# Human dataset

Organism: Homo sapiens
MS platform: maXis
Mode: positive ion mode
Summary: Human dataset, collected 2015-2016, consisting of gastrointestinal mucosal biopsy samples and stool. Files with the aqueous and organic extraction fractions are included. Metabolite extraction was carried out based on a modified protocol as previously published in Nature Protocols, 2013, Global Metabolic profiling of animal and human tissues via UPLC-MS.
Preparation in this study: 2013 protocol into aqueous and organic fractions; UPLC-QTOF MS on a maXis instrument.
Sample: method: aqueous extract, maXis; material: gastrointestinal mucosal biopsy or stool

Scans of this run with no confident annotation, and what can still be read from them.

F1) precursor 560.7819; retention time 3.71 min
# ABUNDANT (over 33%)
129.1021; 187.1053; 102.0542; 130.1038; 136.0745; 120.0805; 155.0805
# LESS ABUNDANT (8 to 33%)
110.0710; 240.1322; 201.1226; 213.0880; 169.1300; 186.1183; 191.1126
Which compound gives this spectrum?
Small ions: 102.0542 C4H8NO2+. No formula scored well. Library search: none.

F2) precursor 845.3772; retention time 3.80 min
# ABUNDANT (over 33%)
845.3778 [C37H53N10O13+ precursor]; 156.0755 [C6H10N3O2+]
# LESS ABUNDANT (8 to 33%)
490.1917; 343.1237; 110.0708 [C5H8N3+]; 577.2239; 269.1593; 356.1918; 230.0768; 559.2127; 129.1003; 331.1356; 560.2034; 542.1863
What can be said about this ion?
Tentative composition C37H53N10O13+.
Ranked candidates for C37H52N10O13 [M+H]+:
  CC(=O)NC(C)C(=O)NC(CC(=O)O)C(=O)NC(CC(N)=O)C(=O)NC(Cc1ccccc1)C(=O)NC(CO)C(=O)NC(CC(C)C)C(=O)NC(Cc1cnc[nH]1)C(=O)O (in silico), p=15%
  not listed, p=85%

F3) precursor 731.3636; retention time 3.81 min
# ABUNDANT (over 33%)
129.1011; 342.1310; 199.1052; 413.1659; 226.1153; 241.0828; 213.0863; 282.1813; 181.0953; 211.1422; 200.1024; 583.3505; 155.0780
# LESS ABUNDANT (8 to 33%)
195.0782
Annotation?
No formula scored well. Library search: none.

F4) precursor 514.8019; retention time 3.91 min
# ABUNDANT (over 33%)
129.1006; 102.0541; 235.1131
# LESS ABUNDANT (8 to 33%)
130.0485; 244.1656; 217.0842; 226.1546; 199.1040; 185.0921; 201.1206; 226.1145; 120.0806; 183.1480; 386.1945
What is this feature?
Small ions: 102.0541 C4H8NO2+. No formula scored well. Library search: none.

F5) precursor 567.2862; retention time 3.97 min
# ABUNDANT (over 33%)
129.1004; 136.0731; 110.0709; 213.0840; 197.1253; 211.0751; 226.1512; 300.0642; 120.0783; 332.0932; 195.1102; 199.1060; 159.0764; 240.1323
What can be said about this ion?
No formula scored well. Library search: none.

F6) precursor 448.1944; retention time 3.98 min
# ABUNDANT (over 33%)
183.0791 [C13H11O+]
# LESS ABUNDANT (8 to 33%)
129.1017; 213.0847; 184.0816; 201.1220; 113.0216 [C5H5O3+]; 155.0809
# LOW ABUNDANCE (up to 8%)
120.0794; 102.0548 [C4H8NO2+]; 127.0872; 110.0692; 171.0738; 339.1989; 115.0840
Best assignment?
Tentative composition C23H30NO8+.
Ranked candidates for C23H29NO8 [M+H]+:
  C[N+](C)(CCOC(c1ccccc1)c1ccc(O)cc1)C1OC(C(=O)[O-])C(O)C(O)C1O (in silico), p=9%
  C[N+](C)(CCOC(c1ccccc1)c1ccccc1O)C1OC(C(=O)[O-])C(O)C(O)C1O (in silico), p=7%
  not listed, p=84%

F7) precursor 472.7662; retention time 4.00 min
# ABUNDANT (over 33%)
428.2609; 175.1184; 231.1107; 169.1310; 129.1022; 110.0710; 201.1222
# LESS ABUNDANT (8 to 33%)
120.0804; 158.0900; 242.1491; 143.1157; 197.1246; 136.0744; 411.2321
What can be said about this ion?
No formula scored well. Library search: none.

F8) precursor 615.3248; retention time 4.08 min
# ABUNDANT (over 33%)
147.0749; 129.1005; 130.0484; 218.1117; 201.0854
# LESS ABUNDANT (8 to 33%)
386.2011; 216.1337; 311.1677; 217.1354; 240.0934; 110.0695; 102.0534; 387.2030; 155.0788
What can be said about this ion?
Small ions: 102.0534 C4H8NO2+. No formula scored well. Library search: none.

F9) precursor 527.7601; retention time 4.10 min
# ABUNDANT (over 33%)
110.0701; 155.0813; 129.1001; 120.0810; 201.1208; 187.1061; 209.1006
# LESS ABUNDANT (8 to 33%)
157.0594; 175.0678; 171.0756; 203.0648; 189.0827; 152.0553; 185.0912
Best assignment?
No formula scored well. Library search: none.

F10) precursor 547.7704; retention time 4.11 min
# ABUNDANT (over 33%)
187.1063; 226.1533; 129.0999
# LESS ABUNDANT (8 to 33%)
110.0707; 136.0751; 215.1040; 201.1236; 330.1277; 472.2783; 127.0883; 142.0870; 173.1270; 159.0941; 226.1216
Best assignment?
Small ions: 142.0870 C7H12NO2+. No formula scored well. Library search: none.

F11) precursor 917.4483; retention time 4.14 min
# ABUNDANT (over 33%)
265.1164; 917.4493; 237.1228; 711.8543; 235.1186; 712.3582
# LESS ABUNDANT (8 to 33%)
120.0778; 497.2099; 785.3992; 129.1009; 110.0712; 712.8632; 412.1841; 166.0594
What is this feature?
Mass differences fit C5H8O4 to 785.3992. No formula scored well. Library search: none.

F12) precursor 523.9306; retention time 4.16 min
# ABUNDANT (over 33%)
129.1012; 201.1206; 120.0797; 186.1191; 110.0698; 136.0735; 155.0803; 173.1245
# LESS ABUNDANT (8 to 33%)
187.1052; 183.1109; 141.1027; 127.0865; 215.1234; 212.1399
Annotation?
Small ions: 141.1027 C7H13N2O+. No formula scored well. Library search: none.

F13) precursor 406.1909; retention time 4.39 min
# ABUNDANT (over 33%)
237.1212 [C12H17N2O3+ (loss of C8H11NO3)]; 110.0707 [C5H8N3+]; 136.0744 [C8H10NO+]; 235.1168 [C10H19O6+ (loss of C10H9N3)]; 303.1432; 120.0800; 192.1007 [C11H14NO2+]; 166.0595 [C7H8N3O2+]; 207.1234
# LESS ABUNDANT (8 to 33%)
193.0961 [C10H13N2O2+]; 156.0767 [C6H10N3O2+]; 119.0483 [C8H7O+]; 238.1251; 304.1466
Which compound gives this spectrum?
Tentative composition C20H28N3O6+. Another ion of the same compound would help confirm this.

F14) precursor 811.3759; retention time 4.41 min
# ABUNDANT (over 33%)
303.1427; 265.1187; 811.3710 [C42H51N8O9+ precursor]; 400.1959; 332.1422; 129.0988; 213.0872; 235.1177; 136.0745 [C8H10NO+]; 237.1245 [C17H17O+]; 227.1027; 120.0815; 147.0713; 110.0677
What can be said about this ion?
Tentative composition C42H51N8O9+.
Ranked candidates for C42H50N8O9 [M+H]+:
  CC(O)C(N)C(=O)NC(Cc1ccc(O)cc1)C(=O)NC(Cc1ccccc1)C(=O)N1CCCC1C(=O)NC(Cc1cnc[nH]1)C(=O)NC(Cc1ccccc1)C(=O)O, p=44%
  not listed, p=56%

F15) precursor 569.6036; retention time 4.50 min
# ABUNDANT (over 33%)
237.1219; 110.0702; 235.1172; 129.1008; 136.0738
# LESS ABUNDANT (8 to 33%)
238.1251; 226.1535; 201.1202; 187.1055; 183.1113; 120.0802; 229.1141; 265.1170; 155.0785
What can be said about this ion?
No formula scored well. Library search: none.

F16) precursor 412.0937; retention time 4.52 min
# ABUNDANT (over 33%)
314.1266 [C17H17FN3O2+ (loss of H2O4S)]; 332.1359 [C17H19FN3O3+ (loss of SO3)]
# LESS ABUNDANT (8 to 33%)
315.1285; 231.0534; 333.1416; 110.0672; 120.0814
# LOW ABUNDANCE (up to 8%)
187.1012; 334.1420; 156.0759; 136.0776; 136.0582; 129.0975; 341.1411
Identity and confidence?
[M+H]+ of C17H18FN3O6S, probably sulfociprofloxacin, O=C(O)c1cn(C2CC2)c2cc(N3CCN(S(=O)(=O)O)CC3)c(F)cc2c1=O. Class: Quinolines and derivatives.
Ranked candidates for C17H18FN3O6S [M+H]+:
  sulfociprofloxacin, O=C(O)c1cn(C2CC2)c2cc(N3CCN(S(=O)(=O)O)CC3)c(F)cc2c1=O, p=73%
  not listed, p=27%

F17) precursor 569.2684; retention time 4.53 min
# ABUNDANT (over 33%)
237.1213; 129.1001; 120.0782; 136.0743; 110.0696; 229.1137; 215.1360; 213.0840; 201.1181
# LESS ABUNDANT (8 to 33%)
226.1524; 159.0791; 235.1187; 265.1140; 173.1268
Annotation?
No formula scored well. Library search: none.

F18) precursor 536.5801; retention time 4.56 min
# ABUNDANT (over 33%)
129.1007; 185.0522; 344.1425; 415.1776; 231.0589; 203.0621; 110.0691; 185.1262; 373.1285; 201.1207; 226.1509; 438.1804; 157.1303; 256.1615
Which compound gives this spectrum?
No formula scored well. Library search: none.

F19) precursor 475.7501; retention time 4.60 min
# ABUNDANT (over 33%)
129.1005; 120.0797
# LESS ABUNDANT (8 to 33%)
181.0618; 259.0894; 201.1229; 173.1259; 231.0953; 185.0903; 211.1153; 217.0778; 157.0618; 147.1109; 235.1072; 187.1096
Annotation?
No formula scored well. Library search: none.

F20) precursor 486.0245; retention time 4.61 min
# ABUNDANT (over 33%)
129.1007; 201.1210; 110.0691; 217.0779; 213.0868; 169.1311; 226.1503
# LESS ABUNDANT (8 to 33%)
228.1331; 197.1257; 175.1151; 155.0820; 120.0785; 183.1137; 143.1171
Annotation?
No formula scored well. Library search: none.

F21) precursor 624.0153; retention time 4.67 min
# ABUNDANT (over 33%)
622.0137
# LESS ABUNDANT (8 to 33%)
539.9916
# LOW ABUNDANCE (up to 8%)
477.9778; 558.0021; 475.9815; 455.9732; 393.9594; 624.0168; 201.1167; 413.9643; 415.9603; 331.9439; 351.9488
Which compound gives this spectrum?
Likely inorganic or metal-containing ion.

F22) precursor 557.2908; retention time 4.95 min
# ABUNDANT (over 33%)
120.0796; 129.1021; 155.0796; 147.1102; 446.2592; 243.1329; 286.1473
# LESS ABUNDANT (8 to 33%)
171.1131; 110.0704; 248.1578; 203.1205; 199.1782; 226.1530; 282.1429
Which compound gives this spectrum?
Small ions: 147.1102 C6H15N2O2+. No formula scored well. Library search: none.

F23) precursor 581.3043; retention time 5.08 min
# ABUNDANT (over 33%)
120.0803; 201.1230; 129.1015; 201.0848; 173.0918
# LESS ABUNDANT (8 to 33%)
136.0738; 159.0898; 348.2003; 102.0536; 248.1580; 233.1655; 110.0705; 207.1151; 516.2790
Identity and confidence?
Small ions: 102.0536 C4H8NO2+. No formula scored well. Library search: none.

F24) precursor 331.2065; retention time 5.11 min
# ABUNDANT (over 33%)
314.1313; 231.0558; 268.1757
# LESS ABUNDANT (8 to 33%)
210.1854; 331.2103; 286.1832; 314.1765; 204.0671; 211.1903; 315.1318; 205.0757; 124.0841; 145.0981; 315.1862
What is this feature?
Tentative composition C16H31N2O3S+. This scan alone may not settle the call.

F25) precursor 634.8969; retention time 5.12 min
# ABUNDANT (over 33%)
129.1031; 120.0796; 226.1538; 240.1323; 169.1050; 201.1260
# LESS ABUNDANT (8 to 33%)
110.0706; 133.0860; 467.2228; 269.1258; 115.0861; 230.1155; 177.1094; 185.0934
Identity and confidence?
Small ions: 115.0861 C5H11N2O+. No formula scored well. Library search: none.

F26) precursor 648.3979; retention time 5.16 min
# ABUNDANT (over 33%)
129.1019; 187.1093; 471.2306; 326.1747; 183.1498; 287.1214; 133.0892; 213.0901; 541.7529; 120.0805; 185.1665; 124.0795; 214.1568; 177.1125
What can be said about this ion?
No formula scored well. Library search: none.

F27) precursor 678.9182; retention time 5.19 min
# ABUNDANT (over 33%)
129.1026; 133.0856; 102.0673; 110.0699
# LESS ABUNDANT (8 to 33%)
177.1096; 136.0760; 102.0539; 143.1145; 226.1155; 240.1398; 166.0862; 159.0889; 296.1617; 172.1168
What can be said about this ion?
Small ions: 102.0539 C4H8NO2+. No formula scored well. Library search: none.

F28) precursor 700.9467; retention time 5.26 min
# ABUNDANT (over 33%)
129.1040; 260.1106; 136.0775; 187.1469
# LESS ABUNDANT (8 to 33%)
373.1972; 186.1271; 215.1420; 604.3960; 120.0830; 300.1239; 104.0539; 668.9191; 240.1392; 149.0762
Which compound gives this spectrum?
Mass differences fit CH4O to 668.9191. No formula scored well. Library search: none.

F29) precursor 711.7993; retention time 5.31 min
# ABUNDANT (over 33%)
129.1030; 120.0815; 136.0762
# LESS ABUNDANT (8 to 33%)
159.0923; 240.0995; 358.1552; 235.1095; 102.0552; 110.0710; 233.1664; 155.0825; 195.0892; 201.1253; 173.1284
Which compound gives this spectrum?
Small ions: 102.0552 C4H8NO2+. No formula scored well. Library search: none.
